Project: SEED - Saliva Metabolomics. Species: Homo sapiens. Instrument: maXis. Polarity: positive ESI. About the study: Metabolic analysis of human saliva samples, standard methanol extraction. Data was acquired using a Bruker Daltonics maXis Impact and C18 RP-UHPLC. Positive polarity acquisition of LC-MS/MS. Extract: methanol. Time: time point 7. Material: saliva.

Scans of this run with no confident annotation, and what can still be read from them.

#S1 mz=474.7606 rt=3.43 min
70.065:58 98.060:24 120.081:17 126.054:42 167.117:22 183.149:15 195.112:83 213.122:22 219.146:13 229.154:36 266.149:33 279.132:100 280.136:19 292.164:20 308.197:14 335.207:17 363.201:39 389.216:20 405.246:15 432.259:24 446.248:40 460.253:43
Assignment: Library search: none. Formula: undetermined. By mass alone: 120.081 C8H10N+, 70.065 C4H8N+.

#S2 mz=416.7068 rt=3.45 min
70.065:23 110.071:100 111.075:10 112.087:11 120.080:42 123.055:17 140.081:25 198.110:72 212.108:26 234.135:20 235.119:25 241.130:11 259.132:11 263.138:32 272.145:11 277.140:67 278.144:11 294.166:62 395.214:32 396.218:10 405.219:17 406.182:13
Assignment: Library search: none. Formula: undetermined. By mass alone: 112.087 C5H10N3+, 70.065 C4H8N+.

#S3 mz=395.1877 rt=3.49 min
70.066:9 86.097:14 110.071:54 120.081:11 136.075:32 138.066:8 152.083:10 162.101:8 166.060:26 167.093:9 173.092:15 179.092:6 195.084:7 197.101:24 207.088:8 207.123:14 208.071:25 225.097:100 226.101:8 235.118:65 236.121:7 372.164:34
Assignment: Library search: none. Formula: undetermined. By mass alone: 173.092 C7H13N2O3+, 120.081 C8H10N+, 110.071 C5H8N3+, 86.097 C5H12N+, 70.066 C4H8N+.

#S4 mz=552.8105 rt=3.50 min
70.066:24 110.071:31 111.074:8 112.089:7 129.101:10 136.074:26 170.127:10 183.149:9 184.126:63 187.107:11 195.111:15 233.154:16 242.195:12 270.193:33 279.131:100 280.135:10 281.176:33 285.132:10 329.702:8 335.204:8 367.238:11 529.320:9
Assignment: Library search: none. Formula: undetermined. By mass alone: 70.066 C4H8N+.

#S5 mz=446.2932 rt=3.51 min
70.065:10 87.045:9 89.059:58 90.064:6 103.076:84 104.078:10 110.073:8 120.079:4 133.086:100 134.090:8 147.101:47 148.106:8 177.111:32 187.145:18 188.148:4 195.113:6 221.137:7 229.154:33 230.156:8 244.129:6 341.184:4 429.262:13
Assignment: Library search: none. Formula: undetermined. By mass alone: 103.076 C5H11O2+, 89.059 C4H9O2+, 87.045 C4H7O2+, 70.065 C4H8N+.

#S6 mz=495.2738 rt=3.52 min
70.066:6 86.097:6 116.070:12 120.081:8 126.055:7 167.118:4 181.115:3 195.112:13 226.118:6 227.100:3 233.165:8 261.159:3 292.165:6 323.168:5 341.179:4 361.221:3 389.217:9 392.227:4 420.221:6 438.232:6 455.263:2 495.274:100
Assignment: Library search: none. Formula: undetermined. By mass alone: 120.081 C8H10N+, 116.070 C5H10NO2+, 86.097 C5H12N+, 70.066 C4H8N+.

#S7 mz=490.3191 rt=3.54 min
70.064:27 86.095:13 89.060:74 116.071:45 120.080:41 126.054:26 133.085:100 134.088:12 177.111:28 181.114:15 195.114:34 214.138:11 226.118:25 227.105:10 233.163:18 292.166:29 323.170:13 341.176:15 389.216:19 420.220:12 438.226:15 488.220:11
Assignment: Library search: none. Formula: undetermined. By mass alone: 116.071 C5H10NO2+, 89.060 C4H9O2+.

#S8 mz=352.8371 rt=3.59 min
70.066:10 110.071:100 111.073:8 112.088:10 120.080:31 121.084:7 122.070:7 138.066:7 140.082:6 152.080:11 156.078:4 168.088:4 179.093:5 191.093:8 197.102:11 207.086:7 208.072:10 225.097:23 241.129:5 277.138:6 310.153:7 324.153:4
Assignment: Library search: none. Formula: undetermined. By mass alone: 140.082 C6H10N3O+, 110.071 C5H8N3+, 70.066 C4H8N+.

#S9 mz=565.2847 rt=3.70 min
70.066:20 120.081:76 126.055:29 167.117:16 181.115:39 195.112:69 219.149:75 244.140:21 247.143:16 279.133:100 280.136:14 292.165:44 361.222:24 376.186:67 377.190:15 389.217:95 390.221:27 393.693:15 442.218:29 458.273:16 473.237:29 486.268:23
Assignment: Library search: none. Formula: undetermined. By mass alone: 120.081 C8H10N+, 70.066 C4H8N+.

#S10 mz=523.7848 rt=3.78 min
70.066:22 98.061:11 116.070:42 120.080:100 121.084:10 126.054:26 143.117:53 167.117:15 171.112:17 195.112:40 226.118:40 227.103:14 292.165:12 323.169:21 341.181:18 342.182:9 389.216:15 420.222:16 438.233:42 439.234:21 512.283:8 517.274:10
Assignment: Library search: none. Formula: undetermined. By mass alone: 116.070 C5H10NO2+, 98.061 C5H8NO+, 70.066 C4H8N+.

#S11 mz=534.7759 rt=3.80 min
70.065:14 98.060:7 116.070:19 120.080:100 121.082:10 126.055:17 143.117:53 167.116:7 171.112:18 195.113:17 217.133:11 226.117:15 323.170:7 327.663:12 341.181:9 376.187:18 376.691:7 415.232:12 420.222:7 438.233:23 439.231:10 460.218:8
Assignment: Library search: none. Formula: undetermined. By mass alone: 126.055 C6H8NO2+, 116.070 C5H10NO2+, 70.065 C4H8N+.

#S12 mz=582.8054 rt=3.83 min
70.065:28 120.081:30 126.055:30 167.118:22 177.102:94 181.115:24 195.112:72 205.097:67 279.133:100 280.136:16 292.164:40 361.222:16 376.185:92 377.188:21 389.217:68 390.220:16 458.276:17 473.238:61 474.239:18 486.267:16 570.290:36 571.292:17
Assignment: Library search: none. Formula: undetermined. By mass alone: 120.081 C8H10N+, 70.065 C4H8N+.

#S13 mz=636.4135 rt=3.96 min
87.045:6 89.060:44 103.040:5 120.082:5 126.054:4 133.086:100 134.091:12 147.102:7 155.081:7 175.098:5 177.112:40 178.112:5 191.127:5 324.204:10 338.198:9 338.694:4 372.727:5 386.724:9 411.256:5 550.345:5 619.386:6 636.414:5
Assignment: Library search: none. Formula: undetermined. By mass alone: 103.040 C4H7O3+, 89.060 C4H9O2+, 87.045 C4H7O2+.

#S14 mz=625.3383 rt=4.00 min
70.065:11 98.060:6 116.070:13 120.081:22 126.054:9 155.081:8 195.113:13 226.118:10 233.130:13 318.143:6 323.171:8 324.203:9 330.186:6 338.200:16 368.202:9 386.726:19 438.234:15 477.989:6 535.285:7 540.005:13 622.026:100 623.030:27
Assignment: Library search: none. Formula: undetermined. By mass alone: 120.081 C8H10N+, 116.070 C5H10NO2+, 70.065 C4H8N+.

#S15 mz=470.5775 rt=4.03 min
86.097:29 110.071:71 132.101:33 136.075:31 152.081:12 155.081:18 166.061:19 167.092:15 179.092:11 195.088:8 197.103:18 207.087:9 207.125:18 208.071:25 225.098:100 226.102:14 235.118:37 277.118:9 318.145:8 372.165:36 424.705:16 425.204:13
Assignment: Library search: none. Formula: undetermined. By mass alone: 110.071 C5H8N3+, 86.097 C5H12N+.

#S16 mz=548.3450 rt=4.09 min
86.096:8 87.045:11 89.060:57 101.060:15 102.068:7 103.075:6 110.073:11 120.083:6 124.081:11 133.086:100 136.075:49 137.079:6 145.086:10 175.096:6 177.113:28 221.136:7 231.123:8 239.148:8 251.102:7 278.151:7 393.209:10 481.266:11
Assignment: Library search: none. Formula: undetermined. By mass alone: 145.086 C7H13O3+, 101.060 C5H9O2+, 89.060 C4H9O2+, 87.045 C4H7O2+, 86.096 C5H12N+.

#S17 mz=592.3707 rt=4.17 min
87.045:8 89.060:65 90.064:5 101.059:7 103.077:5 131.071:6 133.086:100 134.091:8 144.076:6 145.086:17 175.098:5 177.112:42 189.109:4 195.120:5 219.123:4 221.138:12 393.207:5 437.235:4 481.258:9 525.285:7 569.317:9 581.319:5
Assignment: Ion C30H50N5O7+, likely [M+H]+ of C30H49N5O7; structure open. This scan alone may not settle the call. Confidence 0.85.
Peak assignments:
- 87.045: C4H7O2+
- 101.059: C5H9O2+
- 103.077: C5H11O2+
- 131.071: C6H11O3+
- 144.076: C5H10N3O2+
- 437.235: C27H33O5+ loss of C3H17N5O2

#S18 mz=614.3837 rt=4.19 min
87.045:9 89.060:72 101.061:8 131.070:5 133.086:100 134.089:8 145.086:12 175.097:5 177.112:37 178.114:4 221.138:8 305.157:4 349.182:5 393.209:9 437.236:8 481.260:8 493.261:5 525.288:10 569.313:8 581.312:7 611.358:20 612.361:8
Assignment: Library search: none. Formula: undetermined. By mass alone: 101.061 C5H9O2+, 89.060 C4H9O2+, 87.045 C4H7O2+.

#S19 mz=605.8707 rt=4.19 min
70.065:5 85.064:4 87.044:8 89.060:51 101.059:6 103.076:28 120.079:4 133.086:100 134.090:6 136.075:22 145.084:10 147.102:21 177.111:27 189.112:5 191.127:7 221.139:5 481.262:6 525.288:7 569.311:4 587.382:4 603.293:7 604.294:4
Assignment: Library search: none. Formula: undetermined. By mass alone: 103.076 C5H11O2+, 89.060 C4H9O2+, 87.044 C4H7O2+.

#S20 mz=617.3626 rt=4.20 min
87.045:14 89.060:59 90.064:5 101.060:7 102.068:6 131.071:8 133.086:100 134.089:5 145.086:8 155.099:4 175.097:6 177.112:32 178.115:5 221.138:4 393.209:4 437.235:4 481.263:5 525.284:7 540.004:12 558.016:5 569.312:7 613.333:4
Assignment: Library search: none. Formula: undetermined. By mass alone: 145.086 C7H13O3+, 101.060 C5H9O2+, 89.060 C4H9O2+, 87.045 C4H7O2+.

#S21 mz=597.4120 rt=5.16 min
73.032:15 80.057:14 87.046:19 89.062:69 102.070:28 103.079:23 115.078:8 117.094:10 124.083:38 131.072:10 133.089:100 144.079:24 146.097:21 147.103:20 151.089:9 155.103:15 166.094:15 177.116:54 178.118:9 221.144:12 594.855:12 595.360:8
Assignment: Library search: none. Formula: undetermined. By mass alone: 146.097 C10H12N+.

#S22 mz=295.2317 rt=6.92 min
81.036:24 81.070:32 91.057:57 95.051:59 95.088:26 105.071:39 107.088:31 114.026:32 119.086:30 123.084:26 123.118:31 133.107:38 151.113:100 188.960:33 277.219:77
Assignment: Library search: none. Formula: undetermined. By mass alone: 81.070 C6H9+.
